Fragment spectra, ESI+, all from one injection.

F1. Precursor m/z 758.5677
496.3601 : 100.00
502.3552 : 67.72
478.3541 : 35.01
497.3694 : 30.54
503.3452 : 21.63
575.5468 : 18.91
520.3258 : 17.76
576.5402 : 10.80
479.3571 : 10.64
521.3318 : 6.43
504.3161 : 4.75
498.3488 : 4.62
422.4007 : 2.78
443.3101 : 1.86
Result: Ion formula probably C42H81NO8P+. This scan alone may not settle the call. Eluted at 784 s.

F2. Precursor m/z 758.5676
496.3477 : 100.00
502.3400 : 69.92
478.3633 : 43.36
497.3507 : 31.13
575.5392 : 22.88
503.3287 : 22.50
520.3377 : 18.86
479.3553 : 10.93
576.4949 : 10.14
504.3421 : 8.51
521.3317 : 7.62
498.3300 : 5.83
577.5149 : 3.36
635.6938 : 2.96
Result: Ion formula probably C42H81NO8P+. This scan alone may not settle the call. Estimated probability 0.58. Eluted at 792 s.

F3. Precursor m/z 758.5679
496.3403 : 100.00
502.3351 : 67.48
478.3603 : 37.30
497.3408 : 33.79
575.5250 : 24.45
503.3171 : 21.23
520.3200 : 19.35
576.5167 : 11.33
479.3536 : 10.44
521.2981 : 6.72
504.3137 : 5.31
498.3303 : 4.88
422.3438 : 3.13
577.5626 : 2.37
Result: Ion formula probably C42H81NO8P+. This spectrum alone may not be enough to confirm it. Estimated probability 0.57. Eluted at 785 s.

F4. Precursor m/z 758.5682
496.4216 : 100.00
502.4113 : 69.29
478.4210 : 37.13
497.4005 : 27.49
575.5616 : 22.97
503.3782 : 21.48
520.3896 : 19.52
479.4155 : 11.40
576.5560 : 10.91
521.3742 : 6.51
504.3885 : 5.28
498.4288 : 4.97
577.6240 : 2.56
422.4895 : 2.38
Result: Ion formula probably C42H81NO8P+. This scan alone may not settle the call. Eluted at 783 s.

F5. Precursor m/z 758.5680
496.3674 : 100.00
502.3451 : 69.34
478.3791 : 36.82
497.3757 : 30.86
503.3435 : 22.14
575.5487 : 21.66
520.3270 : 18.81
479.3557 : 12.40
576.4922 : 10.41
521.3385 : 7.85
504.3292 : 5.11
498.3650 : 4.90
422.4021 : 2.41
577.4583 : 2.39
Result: Ion formula probably C42H81NO8P+. This scan alone may not settle the call. Estimated probability 0.57. Eluted at 787 s.

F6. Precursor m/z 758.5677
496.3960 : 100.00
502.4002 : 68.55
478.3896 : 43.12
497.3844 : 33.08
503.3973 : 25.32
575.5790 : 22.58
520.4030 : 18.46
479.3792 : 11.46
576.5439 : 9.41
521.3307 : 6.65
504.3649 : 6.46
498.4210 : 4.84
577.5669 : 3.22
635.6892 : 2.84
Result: Ion formula probably C42H81NO8P+. This scan alone may not settle the call. Estimated probability 0.76. Eluted at 791 s.

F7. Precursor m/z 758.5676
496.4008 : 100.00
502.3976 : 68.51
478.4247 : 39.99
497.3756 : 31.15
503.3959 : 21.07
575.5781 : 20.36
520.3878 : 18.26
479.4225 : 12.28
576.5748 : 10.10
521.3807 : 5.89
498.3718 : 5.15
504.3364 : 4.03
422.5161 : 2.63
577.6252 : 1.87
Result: A weak lead: PC 34:2, C42H80NO8P, [M+H]+. This scan alone may not settle the call. Estimated probability 0.55. Eluted at 786 s.

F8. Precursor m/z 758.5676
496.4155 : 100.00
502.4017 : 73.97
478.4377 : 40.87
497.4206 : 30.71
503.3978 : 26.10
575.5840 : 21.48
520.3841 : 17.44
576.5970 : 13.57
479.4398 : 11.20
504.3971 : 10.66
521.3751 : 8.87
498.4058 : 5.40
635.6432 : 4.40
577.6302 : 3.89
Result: Ion formula probably C42H81NO8P+. This scan alone may not settle the call. Estimated probability 0.76. Eluted at 795 s.

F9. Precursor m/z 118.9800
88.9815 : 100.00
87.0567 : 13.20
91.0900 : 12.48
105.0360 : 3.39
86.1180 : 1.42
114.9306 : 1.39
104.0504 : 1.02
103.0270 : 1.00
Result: Likely inorganic or metal-containing ion. Estimated probability 0.80. Eluted at 783 s.

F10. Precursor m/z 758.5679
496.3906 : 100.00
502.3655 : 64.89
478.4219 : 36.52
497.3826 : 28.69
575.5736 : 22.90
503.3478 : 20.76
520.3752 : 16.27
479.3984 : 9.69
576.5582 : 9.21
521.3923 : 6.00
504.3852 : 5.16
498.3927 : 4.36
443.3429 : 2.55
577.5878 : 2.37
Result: Ion formula probably C42H81NO8P+. This scan alone may not settle the call. Estimated probability 0.76. Eluted at 788 s.

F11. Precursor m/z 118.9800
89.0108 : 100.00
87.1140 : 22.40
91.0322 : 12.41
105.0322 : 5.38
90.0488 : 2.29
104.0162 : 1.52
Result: Likely inorganic or metal-containing ion. This scan alone may not settle the call. Estimated probability 0.78. Eluted at 793 s.

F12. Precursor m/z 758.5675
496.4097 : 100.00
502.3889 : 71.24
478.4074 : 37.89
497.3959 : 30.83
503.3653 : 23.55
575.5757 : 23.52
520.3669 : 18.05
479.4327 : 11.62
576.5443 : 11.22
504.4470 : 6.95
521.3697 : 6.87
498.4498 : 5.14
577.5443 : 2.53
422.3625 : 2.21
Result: Ion formula probably C42H81NO8P+. This scan alone may not settle the call. Estimated probability 0.77. Eluted at 790 s.

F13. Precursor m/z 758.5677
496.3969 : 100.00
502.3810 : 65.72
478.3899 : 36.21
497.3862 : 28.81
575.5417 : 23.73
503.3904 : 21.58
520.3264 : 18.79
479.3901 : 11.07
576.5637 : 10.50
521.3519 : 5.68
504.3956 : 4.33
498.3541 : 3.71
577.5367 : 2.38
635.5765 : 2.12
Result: A weak lead: PC 34:2, C42H80NO8P, [M+H]+. Estimated probability 0.63. Eluted at 789 s.

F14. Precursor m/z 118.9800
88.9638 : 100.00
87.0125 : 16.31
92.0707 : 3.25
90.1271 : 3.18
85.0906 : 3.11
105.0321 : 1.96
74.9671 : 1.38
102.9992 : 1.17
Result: Likely inorganic or metal-containing ion. This scan alone may not settle the call. Estimated probability 0.78. Eluted at 792 s.

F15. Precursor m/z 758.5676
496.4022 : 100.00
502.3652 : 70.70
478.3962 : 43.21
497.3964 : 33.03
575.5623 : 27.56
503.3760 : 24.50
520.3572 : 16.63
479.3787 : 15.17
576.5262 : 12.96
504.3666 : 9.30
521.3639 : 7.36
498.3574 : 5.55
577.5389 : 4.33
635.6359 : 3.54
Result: A weak lead: PC 34:2, C42H80NO8P, [M+H]+. This scan alone may not settle the call. Estimated probability 0.56. Eluted at 794 s.

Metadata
Species: Homo sapiens
MS platform: LTQ Orbitrap Velos (Thermo Scientific)
Run details: material: maternal plasma
Study: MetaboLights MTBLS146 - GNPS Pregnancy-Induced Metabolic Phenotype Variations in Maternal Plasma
